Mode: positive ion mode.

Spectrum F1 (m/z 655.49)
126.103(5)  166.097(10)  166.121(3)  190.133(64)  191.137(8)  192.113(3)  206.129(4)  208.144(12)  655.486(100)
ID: By mass alone: 166.097 C8H12N3O+. Observed at 368 s.

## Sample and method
Organism: Euphorbiaceae
MS platform: Q-Exactive Plus
Preparation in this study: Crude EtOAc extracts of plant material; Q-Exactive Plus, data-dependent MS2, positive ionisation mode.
Method: Q-Exactive Plus, ddMS2, positive mode
Setting: New Caledonia
Material: plant crude extract
Extract: ethyl acetate
Study: New Caledonian Euphorbiaceae part1
